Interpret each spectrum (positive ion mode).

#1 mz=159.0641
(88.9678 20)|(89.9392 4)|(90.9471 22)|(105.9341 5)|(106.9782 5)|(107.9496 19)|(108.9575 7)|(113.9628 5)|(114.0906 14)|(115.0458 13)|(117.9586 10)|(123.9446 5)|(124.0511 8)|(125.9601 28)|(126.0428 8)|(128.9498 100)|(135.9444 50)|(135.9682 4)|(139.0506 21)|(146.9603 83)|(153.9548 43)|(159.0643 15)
Likely inorganic or metal-containing ion. Observed at 135 s.

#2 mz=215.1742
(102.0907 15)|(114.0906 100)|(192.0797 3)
Ion C11H23N2O2+, likely [M+H]+ of C11H22N2O2; structure open. Observed at 146 s.
Assigned peaks: m/z 114.0906 C6H12NO+ (loss of C5H11NO); m/z 102.0907 C5H12NO+ (loss of C6H11NO)

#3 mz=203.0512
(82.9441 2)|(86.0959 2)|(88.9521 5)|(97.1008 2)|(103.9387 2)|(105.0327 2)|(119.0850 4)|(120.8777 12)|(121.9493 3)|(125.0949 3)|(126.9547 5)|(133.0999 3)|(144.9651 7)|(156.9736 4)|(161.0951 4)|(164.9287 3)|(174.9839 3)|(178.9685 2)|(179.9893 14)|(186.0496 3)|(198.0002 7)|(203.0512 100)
No confident formula. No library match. Observed at 46 s.

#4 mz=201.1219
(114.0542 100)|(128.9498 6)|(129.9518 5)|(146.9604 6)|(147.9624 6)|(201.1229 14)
Tentatively dimorpholin-4-ylmethanone, O=C(N1CCOCC1)N1CCOCC1 (C9H16N2O3, [M+H]+). Observed at 147 s.
Structure candidates for C9H16N2O3 [M+H]+, most likely first: dimorpholin-4-ylmethanone, O=C(N1CCOCC1)N1CCOCC1: 60%; something else: 40%
Assigned peaks: m/z 201.1229 C9H17N2O3+ precursor; m/z 114.0542 C5H8NO2+ (loss of C4H9NO)

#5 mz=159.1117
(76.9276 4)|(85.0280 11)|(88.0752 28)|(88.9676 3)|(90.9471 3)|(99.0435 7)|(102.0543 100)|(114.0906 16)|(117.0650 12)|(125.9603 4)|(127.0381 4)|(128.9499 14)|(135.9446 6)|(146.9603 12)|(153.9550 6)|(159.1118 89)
Best ion formula, uncertain: C7H15N2O2+. Observed at 53 s.
Assigned peaks: m/z 159.1118 C7H15N2O2+ precursor; m/z 117.0650 C4H9N2O2+ (loss of C3H6); m/z 114.0906 C6H12NO+ (loss of CH3NO); m/z 102.0543 C4H8NO2+ (loss of C3H7N); m/z 99.0435 C5H7O2+ (loss of C2H8N2); m/z 88.0752 C4H10NO+ (loss of C3H5NO); m/z 85.0280 C4H5O2+ (loss of C3H10N2)

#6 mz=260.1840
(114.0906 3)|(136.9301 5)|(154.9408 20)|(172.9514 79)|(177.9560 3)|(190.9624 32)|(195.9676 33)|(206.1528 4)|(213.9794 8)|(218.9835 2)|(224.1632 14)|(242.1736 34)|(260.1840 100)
Best ion formula, uncertain: C13H26NO4+. This spectrum alone may not be enough to confirm it. Much of the strong signal is not assigned to this ion. Observed at 57 s.

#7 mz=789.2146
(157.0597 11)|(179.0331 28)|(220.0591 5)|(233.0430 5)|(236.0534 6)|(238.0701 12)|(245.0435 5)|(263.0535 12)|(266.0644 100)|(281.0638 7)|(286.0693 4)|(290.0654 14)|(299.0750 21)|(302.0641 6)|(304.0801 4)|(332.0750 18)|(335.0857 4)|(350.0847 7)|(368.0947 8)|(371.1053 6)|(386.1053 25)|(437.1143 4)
Ion C32H41N2O21+, likely [M+H]+ of C32H40N2O21; structure open. Observed at 151 s.
Structure candidates for C32H40N2O21 [M+H]+, most likely first: O=C(NC(COC(=O)C(CO)NC(=O)c1cc(C2OC(CO)C(O)C(O)C2O)cc(O)c1O)C(=O)O)c1cc(C2OC(CO)C(O)C(O)C2O)cc(O)c1O: 47%; something else: 53%
Assigned peaks: m/z 386.1053 C16H20NO10+; m/z 368.0947 C16H18NO9+; m/z 350.0847 C16H16NO8+; m/z 332.0750 C16H14NO7+; m/z 304.0801 C15H14NO6+; m/z 302.0641 C15H12NO6+; m/z 299.0750 C13H15O8+; m/z 286.0693 C15H12NO5+; m/z 281.0638 C13H13O7+; m/z 266.0644 C12H12NO6+; m/z 263.0535 C13H11O6+; m/z 245.0435 C13H9O5+; m/z 238.0701 C11H12NO5+; m/z 236.0534 C11H10NO5+; m/z 233.0430 C12H9O5+; m/z 220.0591 C11H10NO4+; m/z 179.0331 C9H7O4+; m/z 157.0597 C6H9N2O3+

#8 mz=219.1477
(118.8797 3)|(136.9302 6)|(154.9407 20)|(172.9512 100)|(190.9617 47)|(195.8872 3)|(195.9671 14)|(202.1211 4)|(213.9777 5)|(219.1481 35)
Ion formula C13H19N2O+; adduct and structure open. Another ion of the same compound would help confirm this. Much of the strong signal is not assigned to this ion. Observed at 53 s.

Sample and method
Source given for the study: environmental samples
Acquired on: Q Exactive
Preparation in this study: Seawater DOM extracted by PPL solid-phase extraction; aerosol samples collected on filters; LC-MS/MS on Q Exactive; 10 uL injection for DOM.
Time: time point A
Setting: BEAST 2018 mesocosm experiment
Bloom: 2
Material: sea spray aerosol
Data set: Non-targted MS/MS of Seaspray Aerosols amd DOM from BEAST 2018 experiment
